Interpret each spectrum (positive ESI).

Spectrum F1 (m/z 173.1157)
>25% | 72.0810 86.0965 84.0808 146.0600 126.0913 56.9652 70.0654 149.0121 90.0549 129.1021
Unassigned. Observed at 1.2 min.

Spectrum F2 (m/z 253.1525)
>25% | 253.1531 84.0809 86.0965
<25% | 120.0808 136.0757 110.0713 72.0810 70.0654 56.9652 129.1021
Likely formula C11H22N2O3 ([M+Na]+, ion C11H22N2NaO3+). Estimated probability 0.75. Observed at 1.2 min.
Peaks: 70.0654 = C4H8N+; 72.0810 = C4H10N+; 84.0809 = C5H10N+; 86.0965 = C5H12N+; 120.0808 = C8H10N+; 129.1021 = C6H13N2O+; 136.0757 = C8H10NO+; 253.1531 = C11H22N2NaO3+ precursor

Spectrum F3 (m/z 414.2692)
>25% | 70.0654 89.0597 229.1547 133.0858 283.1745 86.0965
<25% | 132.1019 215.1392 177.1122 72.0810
By mass alone: 89.0597 C4H9O2+, 86.0965 C5H12N+, 72.0810 C4H10N+, 70.0654 C4H8N+. Commonly read as 89.0597 (polyethylene glycol unit), 86.0965 (leucine or isoleucine immonium), 70.0654 (proline immonium), though other structures fit. Observed at 1.2 min.

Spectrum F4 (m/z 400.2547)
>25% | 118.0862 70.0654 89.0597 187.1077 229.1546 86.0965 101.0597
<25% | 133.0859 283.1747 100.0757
Best ion formula, uncertain: C18H34N5O5+. The call may need more than this one scan. Estimated probability 0.53. Observed at 1.2 min.
Peaks: 70.0654 = C4H8N+; 86.0965 = C5H12N+; 100.0757 = C5H10NO+; 101.0597 = C5H9O2+; 118.0862 = C5H12NO2+; 187.1077 = C8H15N2O3+; 229.1546 = C11H21N2O3+; 283.1747 = C13H23N4O3+

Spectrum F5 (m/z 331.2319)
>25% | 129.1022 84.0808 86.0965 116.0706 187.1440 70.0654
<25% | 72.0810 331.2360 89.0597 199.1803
Likely formula C15H30N4O4 ([M+H]+, ion C15H31N4O4+). Estimated probability 0.85. Observed at 1.2 min.
Peaks: 70.0654 = C4H8N+; 72.0810 = C4H10N+; 84.0808 = C5H10N+; 86.0965 = C5H12N+; 116.0706 = C5H10NO2+; 129.1022 = C6H13N2O+; 187.1440 = C9H19N2O2+; 199.1803 = C11H23N2O+; 331.2360 = C15H31N4O4+ precursor

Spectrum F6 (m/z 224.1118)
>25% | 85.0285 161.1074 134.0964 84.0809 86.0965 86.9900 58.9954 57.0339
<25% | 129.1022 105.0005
By mass alone: 134.0964 C9H12N+, 86.0965 C5H12N+, 84.0809 C5H10N+, 57.0339 C3H5O+. Commonly read as 86.0965 (leucine or isoleucine immonium), 84.0809 (lysine or pipecolate immonium), though other structures fit. Observed at 1.2 min.

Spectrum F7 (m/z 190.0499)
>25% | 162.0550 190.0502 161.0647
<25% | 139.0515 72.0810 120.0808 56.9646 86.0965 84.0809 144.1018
[M+H]+ of C10H7NO3; best candidate, uncertain: Kynurenic acid, O=C(O)c1cc(=O)c2ccccc2[nH]1. Estimated probability 0.58. Observed at 1.2 min.
Chance of each structure for C10H7NO3 [M+H]+: Kynurenic acid, O=C(O)c1cc(=O)c2ccccc2[nH]1, p=0.58; (8-hydroxyquinolin-2-yl) formate, O=COc1ccc2cccc(O)c2n1, p=0.05; something else, p=0.37
Peaks: 162.0550 = C9H8NO2+ (loss of CO); 190.0502 = C10H8NO3+ precursor

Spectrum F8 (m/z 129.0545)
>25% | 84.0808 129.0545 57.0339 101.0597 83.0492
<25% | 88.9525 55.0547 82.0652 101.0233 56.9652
Neutral losses: CO to 101.0597, C2H4 to 101.0233, CH2O2 to 83.0492, C2H2O3 to 55.0547. By mass alone: 101.0233 C4H5O3+, 57.0339 C3H5O+, 55.0547 C4H7+. Observed at 1.2 min.

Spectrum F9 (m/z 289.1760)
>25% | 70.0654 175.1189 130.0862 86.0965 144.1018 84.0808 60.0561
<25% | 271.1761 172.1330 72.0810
Likely formula C13H24N2O5 ([M+H]+, ion C13H25N2O5+). Likely class: Carboxylic acids and derivatives. A better scan would help confirm this. Estimated probability 0.92. Observed at 1.2 min.
Peaks: 70.0654 = C4H8N+; 72.0810 = C4H10N+; 84.0808 = C5H10N+; 86.0965 = C5H12N+; 130.0862 = C6H12NO2+; 144.1018 = C7H14NO2+; 172.1330 = C9H18NO2+

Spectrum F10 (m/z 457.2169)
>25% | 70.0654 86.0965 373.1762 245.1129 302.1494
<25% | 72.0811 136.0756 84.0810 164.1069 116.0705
Likely formula C21H32N2O9 ([M+H]+, ion C21H33N2O9+). A better scan would help confirm this. Estimated probability 0.76. Observed at 1.2 min.
Peaks: 70.0654 = C4H8N+; 72.0811 = C4H10N+; 84.0810 = C5H10N+; 86.0965 = C5H12N+; 116.0705 = C5H10NO2+; 136.0756 = C8H10NO+; 164.1069 = C10H14NO+; 245.1129 = C10H17N2O5+; 302.1494 = C18H22O4+•; 373.1762 = C20H25N2O5+ (loss of CH8O4)

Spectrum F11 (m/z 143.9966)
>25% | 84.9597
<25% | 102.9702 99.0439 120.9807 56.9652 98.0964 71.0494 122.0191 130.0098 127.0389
Unknown. Observed at 1.2 min.

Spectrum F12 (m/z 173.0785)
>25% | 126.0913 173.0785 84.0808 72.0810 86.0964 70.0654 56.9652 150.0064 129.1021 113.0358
By mass alone: 70.0654 C4H8N+. Commonly read as 70.0654 (proline immonium), though other structures fit. Observed at 1.2 min.

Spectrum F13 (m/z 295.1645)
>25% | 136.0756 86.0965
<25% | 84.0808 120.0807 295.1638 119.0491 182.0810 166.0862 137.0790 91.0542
[M+H]+ of C15H22N2O4; probably Ile-Tyr, CCC(C)C(N)C(=O)NC(Cc1ccc(O)cc1)C(=O)O or a near isomer. Estimated probability 0.75. Observed at 1.2 min.
Chance of each structure for C15H22N2O4 [M+H]+: H-Leu-Tyr-OH, CC(C)CC(N)C(=O)NC(Cc1ccc(O)cc1)C(=O)O, p=0.30; Ile-Tyr, CCC(C)C(N)C(=O)NC(Cc1ccc(O)cc1)C(=O)O, p=0.06; H-Tyr-Leu-OH, CC(C)CC(NC(=O)C(N)Cc1ccc(O)cc1)C(=O)O, p=0.06; something else, p=0.58
Peaks: 84.0808 = C5H10N+; 86.0965 = C5H12N+; 119.0491 = C8H7O+; 120.0807 = C8H10N+; 136.0756 = C8H10NO+; 166.0862 = C9H12NO2+; 182.0810 = C9H12NO3+; 295.1638 = C15H23N2O4+ precursor

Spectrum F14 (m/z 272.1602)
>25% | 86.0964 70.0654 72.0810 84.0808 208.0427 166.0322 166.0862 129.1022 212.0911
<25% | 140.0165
Best ion formula, uncertain: C12H22N3O4+. Estimated probability 0.59. Observed at 1.2 min.
Peaks: 70.0654 = C4H8N+; 72.0810 = C4H10N+; 84.0808 = C5H10N+; 86.0964 = C5H12N+; 129.1022 = C6H13N2O+; 166.0862 = C9H12NO2+; 212.0911 = C10H14NO4+ (loss of C2H8N2)

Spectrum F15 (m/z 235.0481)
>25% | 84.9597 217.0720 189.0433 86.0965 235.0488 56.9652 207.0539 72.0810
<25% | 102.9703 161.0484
Likely calcium adduct ion: CaC7H15O6+. Estimated probability 0.77. Observed at 1.3 min.

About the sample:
Sample origin: Homo sapiens
Instrument: Q Exactive
Study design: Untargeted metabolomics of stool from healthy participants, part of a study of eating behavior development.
Method: C18 RP-UHPLC, Q Exactive, positive mode
Material: stool
Extract: ethanol-water (9:1)
Clinical group: healthy
Dataset: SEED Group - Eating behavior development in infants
Tags: Metabolomics
